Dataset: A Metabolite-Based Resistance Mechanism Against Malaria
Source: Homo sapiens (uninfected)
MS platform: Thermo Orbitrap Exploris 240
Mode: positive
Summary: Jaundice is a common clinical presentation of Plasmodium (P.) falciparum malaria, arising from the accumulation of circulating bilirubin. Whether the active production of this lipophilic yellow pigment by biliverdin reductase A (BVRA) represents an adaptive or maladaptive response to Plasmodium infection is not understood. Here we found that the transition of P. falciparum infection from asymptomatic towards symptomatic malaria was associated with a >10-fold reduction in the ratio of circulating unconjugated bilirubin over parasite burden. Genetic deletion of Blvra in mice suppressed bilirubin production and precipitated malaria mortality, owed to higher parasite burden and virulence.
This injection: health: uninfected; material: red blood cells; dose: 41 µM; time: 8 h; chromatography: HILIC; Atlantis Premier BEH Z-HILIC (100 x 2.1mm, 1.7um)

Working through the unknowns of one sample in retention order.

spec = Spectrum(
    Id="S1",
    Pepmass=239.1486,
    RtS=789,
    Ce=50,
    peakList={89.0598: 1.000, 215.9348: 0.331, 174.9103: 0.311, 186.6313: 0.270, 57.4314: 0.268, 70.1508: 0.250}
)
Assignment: The ion is C10H23O6+. Much of the strong signal is not assigned to this ion.

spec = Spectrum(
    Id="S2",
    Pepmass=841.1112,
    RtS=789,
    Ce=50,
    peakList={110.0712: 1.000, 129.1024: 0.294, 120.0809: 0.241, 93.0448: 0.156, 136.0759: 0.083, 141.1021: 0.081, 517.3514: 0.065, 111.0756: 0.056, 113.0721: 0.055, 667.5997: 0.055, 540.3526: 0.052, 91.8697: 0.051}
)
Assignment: Small ions: 141.1021 C7H13N2O+, 136.0759 C8H10NO+, 129.1024 C6H13N2O+, 120.0809 C8H10N+, 110.0712 C5H8N3+, 93.0448 C5H5N2+. The spectrum may be mixed.

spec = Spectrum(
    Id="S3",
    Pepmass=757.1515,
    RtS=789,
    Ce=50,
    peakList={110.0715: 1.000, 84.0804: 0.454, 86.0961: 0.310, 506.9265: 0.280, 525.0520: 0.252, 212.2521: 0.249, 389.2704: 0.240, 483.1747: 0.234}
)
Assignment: Small ions: 110.0715 C5H8N3+, 86.0961 C5H12N+, 84.0804 C5H10N+. The spectrum may be mixed.
